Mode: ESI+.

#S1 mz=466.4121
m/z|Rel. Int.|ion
450.3848|81|
449.3838|250|C25H53O6+
447.3512|19|
339.1883|12|
337.1864|12|
299.2981|19|
254.2505|16|
240.1544|29|
239.1487|284|C10H23O6+
195.1257|44|
177.1121|136|
151.0981|48|
134.0909|44|
133.0859|594|
111.1179|19|
109.1027|16|
107.0718|50|
99.1178|13|
97.1027|55|
95.0867|15|
91.0767|12|
90.0644|49|
89.0602|999|
87.0451|20|
85.1017|141|C6H13+
85.0771|18|
83.0868|38|
81.0712|32|
Assignment: Tentatively CCCCCCCCCCCCCCCOCCOCCOCCOCCOCCO or a related isomer (C25H52O6, [M+NH4]+). Likely class: Organooxygen compounds. Estimated probability 0.54. Retention 383 s.
Possible structures for C25H52O6 [M+NH4]+ (probability): 0.54 CCCCCCCCCCCCCCCOCCOCCOCCOCCOCCO; 0.46 other

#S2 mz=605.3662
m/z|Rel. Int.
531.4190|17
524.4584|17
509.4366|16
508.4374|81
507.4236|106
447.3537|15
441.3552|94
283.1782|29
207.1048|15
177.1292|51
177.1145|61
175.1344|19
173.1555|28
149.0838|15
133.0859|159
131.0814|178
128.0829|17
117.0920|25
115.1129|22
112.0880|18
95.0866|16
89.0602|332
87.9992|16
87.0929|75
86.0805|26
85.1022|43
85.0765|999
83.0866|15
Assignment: Small ions: 133.0859 C6H13O3+, 131.0814 C5H11N2O2+, 89.0602 C4H9O2+, 85.0765 C4H9N2+. Possible markers: 133.0859 (polyethylene glycol unit), 89.0602 (polyethylene glycol unit). Formula: undetermined. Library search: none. Retention 402 s.

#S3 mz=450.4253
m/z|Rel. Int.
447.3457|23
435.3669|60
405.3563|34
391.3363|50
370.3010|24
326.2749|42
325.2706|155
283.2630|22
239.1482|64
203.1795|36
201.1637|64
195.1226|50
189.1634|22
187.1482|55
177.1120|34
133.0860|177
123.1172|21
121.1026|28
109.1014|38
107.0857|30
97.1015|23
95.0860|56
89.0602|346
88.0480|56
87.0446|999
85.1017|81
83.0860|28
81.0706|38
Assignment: Small ions: 133.0860 C6H13O3+, 95.0860 C7H11+, 89.0602 C4H9O2+, 87.0446 C4H7O2+, 85.1017 C6H13+. Possible markers: 133.0860 (polyethylene glycol unit), 89.0602 (polyethylene glycol unit). Formula: undetermined. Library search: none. Retention 356 s.

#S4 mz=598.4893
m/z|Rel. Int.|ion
582.4795|45|
581.4628|97|C31H65O9+
447.3477|26|
371.2338|65|
343.3246|21|
327.2045|16|
299.2992|48|
239.1504|15|
221.1402|26|
178.1163|15|
177.1118|207|
175.0983|15|
151.0990|16|
134.0907|13|
133.0859|562|
131.0720|23|
127.1491|15|
117.0926|65|
111.1181|21|
107.0715|21|
97.1024|58|
95.0865|14|
90.0645|53|
89.0602|999|
87.0444|82|C4H7O2+
85.1017|206|C6H13+
85.0771|22|
83.0867|47|
Assignment: Tentatively CCCCCCCCCCCCCCCOCCOCCOCCOCCOCCOCCOCCOCCO or a related isomer (C31H64O9, [M+NH4]+). Likely class: Organooxygen compounds. Estimated probability 0.68. Retention 388 s.
Possible structures for C31H64O9 [M+NH4]+ (probability): 0.68 CCCCCCCCCCCCCCCOCCOCCOCCOCCOCCOCCOCCOCCO; 0.32 other

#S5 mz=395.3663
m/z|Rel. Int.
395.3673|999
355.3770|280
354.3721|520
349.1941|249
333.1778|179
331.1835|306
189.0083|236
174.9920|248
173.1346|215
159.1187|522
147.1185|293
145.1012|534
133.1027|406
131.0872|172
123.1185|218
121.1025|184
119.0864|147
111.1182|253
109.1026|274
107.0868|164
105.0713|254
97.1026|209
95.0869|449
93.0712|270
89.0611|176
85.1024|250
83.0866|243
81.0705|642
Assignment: Small ions: 145.1012 C11H13+, 81.0705 C6H9+. Formula: undetermined. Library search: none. Retention 381 s.

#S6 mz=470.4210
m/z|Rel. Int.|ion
470.4233|21|precursor
327.3090|57|
326.3051|179|C20H40NO2+
299.2769|23|
298.2739|95|C18H36NO2+
288.2532|61|C16H34NO3+
287.1668|22|
271.2454|221|
270.2423|999|C16H32NO2+
242.2104|60|
227.2012|50|C14H27O2+
226.2159|12|
214.1799|30|
149.0226|11|
113.9635|20|
112.0873|10|
106.0867|53|C4H12NO2+
89.0599|20|
88.0762|101|C4H10NO+
Assignment: Tentatively 2-[dodecanoyl(2-hydroxyethyl)amino]ethyl dodecanoate, CCCCCCCCCCCC(=O)OCCN(CCO)C(=O)CCCCCCCCCCC or a related isomer (C28H55NO4, [M+H]+). Likely class: Fatty Acyls. Estimated probability 0.64. Retention 377 s.
Possible structures for C28H55NO4 [M+H]+ (probability): 0.64 2-[dodecanoyl(2-hydroxyethyl)amino]ethyl dodecanoate, CCCCCCCCCCCC(=O)OCCN(CCO)C(=O)CCCCCCCCCCC; 0.36 other

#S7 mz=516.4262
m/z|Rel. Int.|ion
475.2962|137|
447.3458|50|
420.3753|125|
420.2462|36|
419.3726|354|C24H51O5+
419.2342|310|
364.1754|54|
363.1714|690|
357.2954|32|
356.2871|293|
355.2838|999|C21H39O4+
328.2561|144|
327.2526|659|C19H35O4+
308.1180|38|
307.1089|380|
251.0462|280|
195.1227|185|C8H19O5+
177.1144|41|
155.1429|169|C10H19O+
137.1344|33|
133.0860|152|
128.1169|47|
127.1118|482|C8H15O+
109.1014|119|C8H13+
95.0869|99|
89.0601|364|
85.1025|119|
81.0704|99|C6H9+
Assignment: Tentative composition C29H58NO6+. Retention 399 s.

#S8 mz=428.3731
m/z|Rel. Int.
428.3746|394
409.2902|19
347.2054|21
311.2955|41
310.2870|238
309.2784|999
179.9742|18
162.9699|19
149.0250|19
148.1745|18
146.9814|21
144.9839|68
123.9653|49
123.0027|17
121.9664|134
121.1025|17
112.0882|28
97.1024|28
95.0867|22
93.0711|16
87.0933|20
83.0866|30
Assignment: Tentative formulas, best first: C25H50NO4+ (41% of fragment height). If C25H50NO4+: fragments: 311.2955 C20H39O2+, 309.2784 C20H37O2+. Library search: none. Retention 454 s.

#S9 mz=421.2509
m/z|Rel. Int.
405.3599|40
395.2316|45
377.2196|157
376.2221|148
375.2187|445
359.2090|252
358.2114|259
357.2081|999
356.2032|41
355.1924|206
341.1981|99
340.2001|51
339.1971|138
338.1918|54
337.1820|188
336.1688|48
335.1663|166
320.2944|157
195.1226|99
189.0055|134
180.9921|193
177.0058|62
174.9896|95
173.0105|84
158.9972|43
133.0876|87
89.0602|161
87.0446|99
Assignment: Small ions: 89.0602 C4H9O2+, 87.0446 C4H7O2+. Possible markers: 89.0602 (polyethylene glycol unit). Formula: undetermined. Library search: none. Retention 365 s.

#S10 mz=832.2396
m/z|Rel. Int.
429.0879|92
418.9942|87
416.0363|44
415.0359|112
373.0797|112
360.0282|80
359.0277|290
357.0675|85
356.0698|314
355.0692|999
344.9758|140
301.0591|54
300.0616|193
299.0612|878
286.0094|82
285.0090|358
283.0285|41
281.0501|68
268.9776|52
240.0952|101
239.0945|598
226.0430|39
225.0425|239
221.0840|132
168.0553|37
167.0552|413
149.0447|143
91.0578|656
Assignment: Reads as siloxane background ion. Estimated probability 0.95. Retention 437 s.

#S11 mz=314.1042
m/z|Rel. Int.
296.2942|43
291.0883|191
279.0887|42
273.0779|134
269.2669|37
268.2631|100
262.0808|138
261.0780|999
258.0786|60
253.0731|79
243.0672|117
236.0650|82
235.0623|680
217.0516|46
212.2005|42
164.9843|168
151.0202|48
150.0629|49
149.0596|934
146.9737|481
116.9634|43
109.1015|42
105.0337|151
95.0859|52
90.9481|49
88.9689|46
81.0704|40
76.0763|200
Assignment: Small ions: 95.0859 C7H11+, 76.0763 C3H10NO+. Formula: undetermined. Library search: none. Retention 339 s.

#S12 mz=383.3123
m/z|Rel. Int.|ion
383.3127|999|precursor
339.3499|8|
338.3410|49|
321.3153|12|
303.3095|9|
155.1429|35|C10H19O+
149.1343|6|
137.1326|15|C10H17+
135.1182|10|
123.1183|6|
121.1024|9|
111.1183|9|
111.0455|7|
110.1051|12|
109.1014|98|C8H13+
109.0652|11|C7H9O+
107.0705|109|C4H11O3+
97.1014|17|C7H13+
95.0859|53|C7H11+
92.0530|24|
89.0601|39|
85.1017|41|C6H13+
83.0860|20|C6H11+
81.0704|52|C6H9+
Assignment: Tentatively 2-[2-(2-pentadecoxyethoxy)ethoxy]ethanol, CCCCCCCCCCCCCCCOCCOCCOCCO or a related isomer (C21H44O4, [M+Na]+). Likely class: Organooxygen compounds. This ion alone may not settle the call. Estimated probability 0.70. Retention 355 s.

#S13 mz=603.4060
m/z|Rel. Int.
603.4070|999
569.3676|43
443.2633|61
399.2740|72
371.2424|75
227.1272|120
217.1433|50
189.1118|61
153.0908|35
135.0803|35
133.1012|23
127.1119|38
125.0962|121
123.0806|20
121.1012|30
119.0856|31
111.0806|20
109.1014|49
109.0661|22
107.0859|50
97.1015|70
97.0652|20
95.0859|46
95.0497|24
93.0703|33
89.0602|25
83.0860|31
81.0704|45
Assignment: Small ions: 135.0803 C9H11O+, 133.1012 C10H13+, 127.1119 C8H15O+, 125.0962 C8H13O+, 123.0806 C8H11O+, 121.1012 C9H13+, 119.0856 C9H11+, 111.0806 C7H11O+, 109.1014 C8H13+, 107.0859 C8H11+, 97.1015 C7H13+, 97.0652 C6H9O+, 95.0859 C7H11+, 95.0497 C6H7O+, 93.0703 C7H9+, 89.0602 C4H9O2+, 83.0860 C6H11+, 81.0704 C6H9+. Possible markers: 89.0602 (polyethylene glycol unit). Formula: undetermined. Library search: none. Retention 338 s.

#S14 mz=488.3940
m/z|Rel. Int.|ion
392.3469|13|
391.3421|44|C22H47O5+
329.2646|16|
328.2558|261|
328.2208|16|
327.2525|999|C19H35O4+
133.0875|25|
128.1152|43|
127.1118|434|C8H15O+
109.1015|116|C8H13+
89.0602|45|
85.0773|21|
Assignment: Tentative composition C27H54NO6+. Retention 380 s.

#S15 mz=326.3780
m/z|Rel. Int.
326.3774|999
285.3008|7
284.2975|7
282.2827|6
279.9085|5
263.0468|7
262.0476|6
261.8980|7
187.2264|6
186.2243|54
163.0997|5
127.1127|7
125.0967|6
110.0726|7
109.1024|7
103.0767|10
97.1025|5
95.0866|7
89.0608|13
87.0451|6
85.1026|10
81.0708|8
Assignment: Tentative composition C22H48N+. Retention 375 s.

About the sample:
Source: Homo sapiens
Mass spectrometer: Q Exactive
Preparation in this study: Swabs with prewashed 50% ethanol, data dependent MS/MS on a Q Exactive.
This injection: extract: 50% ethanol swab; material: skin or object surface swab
Project: MS Group 4 Person 4.1 through 4.4
